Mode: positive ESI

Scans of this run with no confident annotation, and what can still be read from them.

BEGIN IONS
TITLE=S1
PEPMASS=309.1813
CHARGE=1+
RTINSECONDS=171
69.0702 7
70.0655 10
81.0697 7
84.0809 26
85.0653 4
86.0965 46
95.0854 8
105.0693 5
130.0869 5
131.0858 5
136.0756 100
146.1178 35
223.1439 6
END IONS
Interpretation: Tentative formulas, best first: C16H25N2O4+ (score 0.86, explains 100%). If right, neutral C16H24N2O4, [M+H]+. Under C16H25N2O4+: main product ions: 223.1439 C12H19N2O2+, 146.1178 C7H16NO2+, 136.0756 C8H10NO+, 131.0858 C10H11+, 130.0869 C6H12NO2+, 105.0693 C8H9+, 95.0854 C7H11+, 86.0965 C5H12N+, 85.0653 C5H9O+, 84.0809 C5H10N+, 81.0697 C6H9+, 70.0655 C4H8N+, 69.0702 C5H9+. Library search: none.

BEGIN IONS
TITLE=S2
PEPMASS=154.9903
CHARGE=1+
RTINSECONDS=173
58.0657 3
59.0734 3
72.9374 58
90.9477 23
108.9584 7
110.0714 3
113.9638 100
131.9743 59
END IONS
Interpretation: Reads as inorganic or metal-containing ion. Estimated probability 0.80.

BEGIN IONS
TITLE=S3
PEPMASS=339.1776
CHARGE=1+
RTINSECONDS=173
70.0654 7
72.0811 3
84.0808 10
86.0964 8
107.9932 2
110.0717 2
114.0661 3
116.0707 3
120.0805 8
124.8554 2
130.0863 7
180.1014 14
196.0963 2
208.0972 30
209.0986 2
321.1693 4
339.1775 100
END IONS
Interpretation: By mass alone: 120.0805 C8H10N+, 116.0707 C5H10NO2+, 114.0661 C4H8N3O+, 86.0964 C5H12N+, 84.0808 C5H10N+, 72.0811 C4H10N+, 70.0654 C4H8N+. Commonly read as 120.0805 (phenylalanine immonium), 86.0964 (leucine or isoleucine immonium), 84.0808 (lysine or pipecolate immonium), though other structures fit. Tentative formulas, best first: C14H23N6O4+ (score 0.42, explains 87%); C13H27N2O8+ (score 0.14, explains 79%). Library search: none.

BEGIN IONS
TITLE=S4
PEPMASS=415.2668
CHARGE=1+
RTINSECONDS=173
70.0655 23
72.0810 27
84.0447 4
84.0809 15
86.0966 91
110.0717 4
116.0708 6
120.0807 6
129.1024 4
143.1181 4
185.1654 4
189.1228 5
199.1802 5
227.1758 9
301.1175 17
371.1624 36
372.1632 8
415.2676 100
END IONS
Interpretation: By mass alone: 120.0807 C8H10N+, 116.0708 C5H10NO2+, 86.0966 C5H12N+, 84.0809 C5H10N+, 72.0810 C4H10N+, 70.0655 C4H8N+. Commonly read as 86.0966 (leucine or isoleucine immonium), 84.0809 (lysine or pipecolate immonium), 70.0655 (proline immonium), though other structures fit. No confident formula. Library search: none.

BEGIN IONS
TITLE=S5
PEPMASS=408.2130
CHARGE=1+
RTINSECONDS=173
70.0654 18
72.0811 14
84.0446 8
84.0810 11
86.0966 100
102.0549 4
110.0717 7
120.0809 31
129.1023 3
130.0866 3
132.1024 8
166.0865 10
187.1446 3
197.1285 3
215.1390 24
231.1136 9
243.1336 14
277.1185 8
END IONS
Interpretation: [M+H]+ of C20H29N3O6; a weak lead is Ile-Glu-Phe, CCC(C)C(N)C(=O)NC(CCC(=O)O)C(=O)NC(Cc1ccccc1)C(=O)O or something close to it. Estimated probability 0.52.
Candidates for C20H29N3O6 [M+H]+, with the chance of each: Ile-Glu-Phe, CCC(C)C(N)C(=O)NC(CCC(=O)O)C(=O)NC(Cc1ccccc1)C(=O)O 0.34; Leu-Glu-Phe, CC(C)CC(N)C(=O)NC(CCC(=O)O)C(=O)NC(Cc1ccccc1)C(=O)O 0.09; Glu-Ile-Phe, CCC(C)C(NC(=O)C(N)CCC(=O)O)C(=O)NC(Cc1ccccc1)C(=O)O 0.04; not listed 0.53
Annotated peaks: 70.0654 = C4H8N+; 72.0811 = C4H10N+; 84.0446 = C4H6NO+; 84.0810 = C5H10N+; 86.0966 = C5H12N+; 110.0717 = C5H8N3+; 120.0809 = C8H10N+; 132.1024 = C6H14NO2+; 166.0865 = C9H12NO2+; 215.1390 = C10H19N2O3+; 231.1136 = C13H15N2O2+; 243.1336 = C11H19N2O4+; 277.1185 = C14H17N2O4+

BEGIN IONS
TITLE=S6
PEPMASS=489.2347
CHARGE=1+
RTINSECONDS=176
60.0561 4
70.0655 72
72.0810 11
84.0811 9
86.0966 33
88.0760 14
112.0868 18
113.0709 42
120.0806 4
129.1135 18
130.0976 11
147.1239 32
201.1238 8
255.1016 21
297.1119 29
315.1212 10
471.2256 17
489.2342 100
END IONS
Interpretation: Likely formula C24H32N4O7 ([M+H]+, ion C24H33N4O7+). This scan alone may not settle the call. Estimated probability 0.81.
Annotated peaks: 70.0655 = C4H8N+; 72.0810 = C4H10N+; 84.0811 = C5H10N+; 86.0966 = C5H12N+; 88.0760 = C4H10NO+; 112.0868 = C5H10N3+; 113.0709 = C5H9N2O+; 120.0806 = C8H10N+; 129.1135 = C5H13N4+; 130.0976 = C5H12N3O+; 147.1239 = C5H15N4O+; 201.1238 = C9H17N2O3+; 255.1016 = C16H15O3+; 297.1119 = C18H17O4+; 315.1212 = C16H17N3O4+•; 471.2256 = C24H31N4O6+ loss of H2O; 489.2342 = C24H33N4O7+ precursor

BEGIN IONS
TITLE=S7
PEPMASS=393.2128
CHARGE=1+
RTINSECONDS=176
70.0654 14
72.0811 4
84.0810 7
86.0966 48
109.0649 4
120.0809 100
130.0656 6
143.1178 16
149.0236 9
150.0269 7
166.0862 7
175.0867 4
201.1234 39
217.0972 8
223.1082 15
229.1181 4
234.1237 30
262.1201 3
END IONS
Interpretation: [M+H]+ of C19H28N4O5; a weak lead is Asn-Phe-Leu, CC(C)CC(NC(=O)C(Cc1ccccc1)NC(=O)C(N)CC(N)=O)C(=O)O or something close to it. Estimated probability 0.52.
Candidates for C19H28N4O5 [M+H]+, with the chance of each: Asn-Phe-Leu, CC(C)CC(NC(=O)C(Cc1ccccc1)NC(=O)C(N)CC(N)=O)C(=O)O 0.31; Asn-Phe-Ile, CCC(C)C(NC(=O)C(Cc1ccccc1)NC(=O)C(N)CC(N)=O)C(=O)O 0.09; not listed 0.60
Annotated peaks: 70.0654 = C4H8N+; 84.0810 = C5H10N+; 86.0966 = C5H12N+; 120.0809 = C8H10N+; 130.0656 = C9H8N+; 143.1178 = C7H15N2O+; 149.0236 = C8H5O3+; 166.0862 = C9H12NO2+; 201.1234 = C9H17N2O3+; 217.0972 = C12H13N2O2+; 223.1082 = C11H15N2O3+; 234.1237 = C12H16N3O2+

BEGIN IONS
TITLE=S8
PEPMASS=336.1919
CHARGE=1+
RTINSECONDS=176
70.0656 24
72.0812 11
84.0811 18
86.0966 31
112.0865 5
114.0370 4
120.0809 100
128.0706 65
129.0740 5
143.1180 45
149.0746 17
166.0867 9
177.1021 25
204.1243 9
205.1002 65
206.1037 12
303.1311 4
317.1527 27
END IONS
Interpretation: [M+H]+ of C17H25N3O4; a weak lead is Gly-Leu-Phe, CC(C)CC(NC(=O)CN)C(=O)NC(Cc1ccccc1)C(=O)O or something close to it. Estimated probability 0.51.
Candidates for C17H25N3O4 [M+H]+, with the chance of each: Gly-Leu-Phe, CC(C)CC(NC(=O)CN)C(=O)NC(Cc1ccccc1)C(=O)O 0.27; Gly-Phe-Leu, CC(C)CC(NC(=O)C(Cc1ccccc1)NC(=O)CN)C(=O)O 0.05; Gly-Phe-Ile, CCC(C)C(NC(=O)C(Cc1ccccc1)NC(=O)CN)C(=O)O 0.05; Gly-Ile-Phe, CCC(C)C(NC(=O)CN)C(=O)NC(Cc1ccccc1)C(=O)O 0.05; not listed 0.58
Annotated peaks: 70.0656 = C4H8N+; 72.0812 = C4H10N+; 84.0811 = C5H10N+; 86.0966 = C5H12N+; 112.0865 = C5H10N3+; 120.0809 = C8H10N+; 128.0706 = C6H10NO2+; 143.1180 = C7H15N2O+; 166.0867 = C9H12NO2+; 177.1021 = C10H13N2O+; 204.1243 = C9H18NO4+

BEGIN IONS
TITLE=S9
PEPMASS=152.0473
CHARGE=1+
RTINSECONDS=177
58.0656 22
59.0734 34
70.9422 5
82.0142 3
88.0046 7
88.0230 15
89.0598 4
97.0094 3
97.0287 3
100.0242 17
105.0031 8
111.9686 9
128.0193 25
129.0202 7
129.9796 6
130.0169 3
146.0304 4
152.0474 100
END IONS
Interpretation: Tentative composition C6H11KNO+. This ion alone may not settle the call.

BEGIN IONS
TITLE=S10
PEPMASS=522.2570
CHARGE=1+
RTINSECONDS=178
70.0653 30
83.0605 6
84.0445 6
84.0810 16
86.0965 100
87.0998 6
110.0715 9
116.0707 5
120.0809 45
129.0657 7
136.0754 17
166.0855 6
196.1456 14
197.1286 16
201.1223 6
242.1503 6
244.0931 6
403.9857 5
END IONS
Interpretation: Likely formula C24H35N5O8 ([M+H]+, ion C24H36N5O8+). Estimated probability 0.88.
Candidates for C24H35N5O8 [M+H]+, with the chance of each: CC(C)CC(NC(=O)C(N)CCC(N)=O)C(=O)NC(CC(=O)O)C(=O)NC(Cc1ccccc1)C(=O)O (in silico) 0.15; CCC(C)C(NC(=O)C(N)CCC(N)=O)C(=O)NC(CC(=O)O)C(=O)NC(Cc1ccccc1)C(=O)O (in silico) 0.05; not listed 0.80
Annotated peaks: 70.0653 = C4H8N+; 83.0605 = C4H7N2+; 84.0445 = C4H6NO+; 84.0810 = C5H10N+; 86.0965 = C5H12N+; 110.0715 = C5H8N3+; 116.0707 = C5H10NO2+; 120.0809 = C8H10N+; 129.0657 = C5H9N2O2+; 136.0754 = C8H10NO+; 197.1286 = C10H17N2O2+; 242.1503 = C11H20N3O3+; 244.0931 = C9H14N3O5+

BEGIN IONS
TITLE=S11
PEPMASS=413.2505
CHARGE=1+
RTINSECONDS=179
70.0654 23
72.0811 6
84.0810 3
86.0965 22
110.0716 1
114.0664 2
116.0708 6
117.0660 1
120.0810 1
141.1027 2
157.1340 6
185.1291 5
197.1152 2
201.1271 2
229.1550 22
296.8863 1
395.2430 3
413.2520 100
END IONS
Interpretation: By mass alone: 157.1340 C8H17N2O+, 141.1027 C7H13N2O+, 120.0810 C8H10N+, 117.0660 C4H9N2O2+, 116.0708 C5H10NO2+, 86.0965 C5H12N+, 84.0810 C5H10N+, 72.0811 C4H10N+, 70.0654 C4H8N+. Commonly read as 86.0965 (leucine or isoleucine immonium), 70.0654 (proline immonium), though other structures fit. Tentative formulas, best first: C18H33N6O5+ (score 0.22, explains 90%). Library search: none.

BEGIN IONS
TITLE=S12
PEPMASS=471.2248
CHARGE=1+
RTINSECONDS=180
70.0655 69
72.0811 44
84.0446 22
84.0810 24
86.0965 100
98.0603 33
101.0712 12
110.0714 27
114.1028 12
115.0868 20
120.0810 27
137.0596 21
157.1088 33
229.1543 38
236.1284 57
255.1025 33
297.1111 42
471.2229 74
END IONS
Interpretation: Tentative composition C24H31N4O6+. This ion alone may not settle the call. Estimated probability 0.53.
Annotated peaks: 70.0655 = C4H8N+; 72.0811 = C4H10N+; 84.0446 = C4H6NO+; 84.0810 = C5H10N+; 86.0965 = C5H12N+; 98.0603 = C5H8NO+; 101.0712 = C4H9N2O+; 110.0714 = C5H8N3+; 114.1028 = C5H12N3+; 115.0868 = C5H11N2O+; 120.0810 = C8H10N+; 137.0596 = C8H9O2+; 157.1088 = C6H13N4O+; 229.1543 = C11H21N2O3+; 236.1284 = C13H18NO3+; 255.1025 = C16H15O3+; 471.2229 = C24H31N4O6+ precursor

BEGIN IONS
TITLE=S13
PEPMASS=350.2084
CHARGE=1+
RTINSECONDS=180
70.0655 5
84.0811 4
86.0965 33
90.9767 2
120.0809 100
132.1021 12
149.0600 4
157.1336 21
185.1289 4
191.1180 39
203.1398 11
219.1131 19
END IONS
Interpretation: [M+H]+ of C18H27N3O4; a weak lead is Ala-Phe-Ile, CCC(C)C(NC(=O)C(Cc1ccccc1)NC(=O)C(C)N)C(=O)O or something close to it. Estimated probability 0.52.
Candidates for C18H27N3O4 [M+H]+, with the chance of each: Ala-Phe-Leu, CC(C)CC(NC(=O)C(Cc1ccccc1)NC(=O)C(C)N)C(=O)O 0.16; Ala-Phe-Ile, CCC(C)C(NC(=O)C(Cc1ccccc1)NC(=O)C(C)N)C(=O)O 0.12; not listed 0.72
Annotated peaks: 70.0655 = C4H8N+; 84.0811 = C5H10N+; 86.0965 = C5H12N+; 120.0809 = C8H10N+; 132.1021 = C6H14NO2+; 157.1336 = C8H17N2O+; 191.1180 = C11H15N2O+; 203.1398 = C9H19N2O3+; 219.1131 = C12H15N2O2+

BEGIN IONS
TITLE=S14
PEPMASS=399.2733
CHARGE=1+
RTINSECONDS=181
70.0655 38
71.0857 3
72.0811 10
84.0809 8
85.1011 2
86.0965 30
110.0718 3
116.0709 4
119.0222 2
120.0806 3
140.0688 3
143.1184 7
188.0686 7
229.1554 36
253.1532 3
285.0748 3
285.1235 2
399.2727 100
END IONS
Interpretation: By mass alone: 143.1184 C7H15N2O+, 120.0806 C8H10N+, 116.0709 C5H10NO2+, 86.0965 C5H12N+, 85.1011 C6H13+, 84.0809 C5H10N+, 72.0811 C4H10N+, 71.0857 C5H11+, 70.0655 C4H8N+. Commonly read as 86.0965 (leucine or isoleucine immonium), 84.0809 (lysine or pipecolate immonium), 70.0655 (proline immonium), though other structures fit. No confident formula. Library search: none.

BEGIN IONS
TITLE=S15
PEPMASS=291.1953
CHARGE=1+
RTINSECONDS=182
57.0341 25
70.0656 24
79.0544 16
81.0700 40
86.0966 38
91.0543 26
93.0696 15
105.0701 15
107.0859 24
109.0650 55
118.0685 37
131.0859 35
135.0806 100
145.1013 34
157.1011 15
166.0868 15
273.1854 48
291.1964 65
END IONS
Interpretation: Precursor loses H2O to 273.1854. By mass alone: 157.1011 C12H13+, 145.1013 C11H13+, 135.0806 C9H11O+, 131.0859 C10H11+, 109.0650 C7H9O+, 107.0859 C8H11+, 105.0701 C8H9+, 93.0696 C7H9+, 91.0543 C7H7+, 86.0966 C5H12N+, 81.0700 C6H9+, 79.0544 C6H7+, 70.0656 C4H8N+, 57.0341 C3H5O+. Commonly read as 91.0543 (benzyl or tropylium), 86.0966 (leucine or isoleucine immonium), 70.0656 (proline immonium), though other structures fit. No confident formula. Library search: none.

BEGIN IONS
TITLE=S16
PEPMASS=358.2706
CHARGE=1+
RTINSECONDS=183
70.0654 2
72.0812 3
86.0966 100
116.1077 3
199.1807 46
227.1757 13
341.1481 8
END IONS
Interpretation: Likely formula C18H35N3O4 ([M+H]+, ion C18H36N3O4+). Estimated probability 0.97.
Candidates for C18H35N3O4 [M+H]+, with the chance of each: Leu-leu-leu, CC(C)CC(N)C(=O)NC(CC(C)C)C(=O)NC(CC(C)C)C(=O)O 0.15; Ile-Ile-Ile, CCC(C)C(N)C(=O)NC(C(=O)NC(C(=O)O)C(C)CC)C(C)CC 0.04; not listed 0.81
Annotated peaks: 86.0966 = C5H12N+; 199.1807 = C11H23N2O+; 227.1757 = C12H23N2O2+

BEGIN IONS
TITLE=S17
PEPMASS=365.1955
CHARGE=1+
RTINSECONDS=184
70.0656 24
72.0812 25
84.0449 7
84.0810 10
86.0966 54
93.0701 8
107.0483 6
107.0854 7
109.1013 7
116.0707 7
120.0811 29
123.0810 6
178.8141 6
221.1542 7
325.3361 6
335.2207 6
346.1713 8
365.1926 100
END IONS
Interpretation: By mass alone: 123.0810 C8H11O+, 120.0811 C8H10N+, 116.0707 C5H10NO2+, 109.1013 C8H13+, 107.0854 C8H11+, 93.0701 C7H9+, 86.0966 C5H12N+, 84.0810 C5H10N+, 84.0449 C4H6NO+, 72.0812 C4H10N+, 70.0656 C4H8N+. Commonly read as 120.0811 (phenylalanine immonium), 86.0966 (leucine or isoleucine immonium), 84.0810 (lysine or pipecolate immonium), though other structures fit. No confident formula. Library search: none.

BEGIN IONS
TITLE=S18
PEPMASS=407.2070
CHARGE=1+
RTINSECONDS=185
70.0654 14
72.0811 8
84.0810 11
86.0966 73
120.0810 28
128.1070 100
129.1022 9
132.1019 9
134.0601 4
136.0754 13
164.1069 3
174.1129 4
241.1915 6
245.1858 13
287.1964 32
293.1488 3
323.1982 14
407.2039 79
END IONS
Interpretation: By mass alone: 120.0810 C8H10N+, 86.0966 C5H12N+, 84.0810 C5H10N+, 72.0811 C4H10N+, 70.0654 C4H8N+. Commonly read as 120.0810 (phenylalanine immonium), 86.0966 (leucine or isoleucine immonium), though other structures fit. No confident formula. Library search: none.

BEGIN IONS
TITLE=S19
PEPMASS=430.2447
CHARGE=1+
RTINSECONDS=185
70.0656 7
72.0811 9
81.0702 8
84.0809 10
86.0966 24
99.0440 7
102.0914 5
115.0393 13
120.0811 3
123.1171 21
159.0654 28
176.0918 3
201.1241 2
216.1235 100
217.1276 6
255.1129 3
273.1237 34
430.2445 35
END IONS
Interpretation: [M+H]+ of C21H35NO8; best candidate, uncertain: COC(=O)CCC(=O)OCCN1C(C)(C)CC(OC(=O)CCC(=O)OC)CC1(C)C. This scan alone may not settle the call. Estimated probability 0.69.
Candidates for C21H35NO8 [M+H]+, with the chance of each: COC(=O)CCC(=O)OCCN1C(C)(C)CC(OC(=O)CCC(=O)OC)CC1(C)C 0.69; not listed 0.31
Annotated peaks: 70.0656 = C4H8N+; 72.0811 = C4H10N+; 81.0702 = C6H9+; 84.0809 = C5H10N+; 86.0966 = C5H12N+; 99.0440 = C5H7O2+; 102.0914 = C5H12NO+; 115.0393 = C5H7O3+; 123.1171 = C9H15+; 159.0654 = C7H11O4+; 216.1235 = C10H18NO4+; 430.2445 = C21H36NO8+ precursor

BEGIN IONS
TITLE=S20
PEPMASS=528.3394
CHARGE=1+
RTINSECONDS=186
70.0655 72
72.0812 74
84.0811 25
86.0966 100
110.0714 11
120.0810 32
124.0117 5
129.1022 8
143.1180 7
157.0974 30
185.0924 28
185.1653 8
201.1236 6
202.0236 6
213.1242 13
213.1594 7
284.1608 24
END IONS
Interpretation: Tentative composition C25H46N5O7+. Estimated probability 0.78.
Annotated peaks: 70.0655 = C4H8N+; 72.0812 = C4H10N+; 84.0811 = C5H10N+; 86.0966 = C5H12N+; 110.0714 = C5H8N3+; 120.0810 = C8H10N+; 129.1022 = C6H13N2O+; 143.1180 = C7H15N2O+; 157.0974 = C7H13N2O2+; 185.0924 = C8H13N2O3+; 185.1653 = C10H21N2O+; 201.1236 = C9H17N2O3+; 213.1242 = C10H17N2O3+; 213.1594 = C11H21N2O2+; 284.1608 = C13H22N3O4+

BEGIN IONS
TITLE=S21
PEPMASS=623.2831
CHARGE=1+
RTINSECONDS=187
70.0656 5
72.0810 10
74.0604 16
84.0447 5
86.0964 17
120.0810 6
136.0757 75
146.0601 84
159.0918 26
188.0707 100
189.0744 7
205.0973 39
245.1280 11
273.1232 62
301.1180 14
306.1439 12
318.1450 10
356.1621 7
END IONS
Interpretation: Tentative composition C31H39N6O8+. Estimated probability 0.76.
Annotated peaks: 70.0656 = C4H8N+; 72.0810 = C4H10N+; 74.0604 = C3H8NO+; 84.0447 = C4H6NO+; 86.0964 = C5H12N+; 120.0810 = C8H10N+; 136.0757 = C8H10NO+; 146.0601 = C9H8NO+; 159.0918 = C10H11N2+; 188.0707 = C11H10NO2+; 205.0973 = C11H13N2O2+; 245.1280 = C14H17N2O2+; 273.1232 = C15H17N2O3+; 301.1180 = C16H17N2O4+; 318.1450 = C16H20N3O4+

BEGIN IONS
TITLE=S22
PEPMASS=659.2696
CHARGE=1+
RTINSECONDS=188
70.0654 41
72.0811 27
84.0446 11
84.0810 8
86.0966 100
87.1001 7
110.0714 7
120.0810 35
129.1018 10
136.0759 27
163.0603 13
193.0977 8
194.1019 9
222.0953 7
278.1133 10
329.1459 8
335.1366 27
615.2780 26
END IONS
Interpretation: Likely formula C33H40N4O9 ([M+Na]+, ion C33H40N4NaO9+). This ion alone may not settle the call. Estimated probability 0.87.
Annotated peaks: 70.0654 = C4H8N+; 72.0811 = C4H10N+; 84.0446 = C4H6NO+; 84.0810 = C5H10N+; 86.0966 = C5H12N+; 110.0714 = C5H8N3+; 120.0810 = C8H10N+; 129.1018 = C6H13N2O+; 136.0759 = C8H10NO+; 163.0603 = C6H11O5+; 193.0977 = C10H13N2O2+; 194.1019 = C7H16NO5+; 278.1133 = C13H16N3O4+; 615.2780 = C32H40N4NaO7+ loss of CO2

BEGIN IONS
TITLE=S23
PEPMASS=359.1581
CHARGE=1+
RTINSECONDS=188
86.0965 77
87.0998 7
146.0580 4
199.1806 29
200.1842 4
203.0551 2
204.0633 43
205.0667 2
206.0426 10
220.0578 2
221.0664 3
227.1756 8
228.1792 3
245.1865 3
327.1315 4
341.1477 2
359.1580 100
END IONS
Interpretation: Likely formula C17H24N2O5 ([M+Na]+, ion C17H24N2NaO5+). Estimated probability 0.79.
Annotated peaks: 86.0965 = C5H12N+; 146.0580 = C7H9NNaO+; 204.0633 = C9H11NNaO3+; 206.0426 = C8H9NNaO4+; 327.1315 = C16H20N2NaO4+ loss of CH4O; 359.1580 = C17H24N2NaO5+ precursor

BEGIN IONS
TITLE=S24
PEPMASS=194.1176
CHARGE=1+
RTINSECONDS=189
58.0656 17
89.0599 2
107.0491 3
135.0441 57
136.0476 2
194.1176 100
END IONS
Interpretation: [M]+ of C11H16NO2; best candidate, uncertain: (4-carboxyphenyl)methyl-trimethylazanium, C[N+](C)(C)Cc1ccc(C(=O)O)cc1. Estimated probability 0.58.
Candidates for C11H16NO2 [M]+, with the chance of each: (4-carboxyphenyl)methyl-trimethylazanium, C[N+](C)(C)Cc1ccc(C(=O)O)cc1 0.58; (3-carboxyphenyl)methyl-trimethylazanium, C[N+](C)(C)Cc1cccc(C(=O)O)c1 0.06; not listed 0.36
Annotated peaks: 58.0656 = C3H8N+; 107.0491 = C7H7O+ loss of C4H9NO; 135.0441 = C8H7O2+ loss of C3H9N; 194.1176 = C11H16NO2+ precursor

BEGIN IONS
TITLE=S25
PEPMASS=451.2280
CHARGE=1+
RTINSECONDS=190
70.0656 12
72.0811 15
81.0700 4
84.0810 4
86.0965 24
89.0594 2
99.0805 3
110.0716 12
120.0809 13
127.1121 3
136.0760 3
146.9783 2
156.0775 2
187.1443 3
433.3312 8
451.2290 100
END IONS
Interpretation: By mass alone: 136.0760 C8H10NO+, 127.1121 C8H15O+, 120.0809 C8H10N+, 99.0805 C6H11O+, 89.0594 C4H9O2+, 86.0965 C5H12N+, 84.0810 C5H10N+, 81.0700 C6H9+, 72.0811 C4H10N+, 70.0656 C4H8N+. Commonly read as 120.0809 (phenylalanine immonium), 86.0965 (leucine or isoleucine immonium), 84.0810 (lysine or pipecolate immonium), though other structures fit. No confident formula. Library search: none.
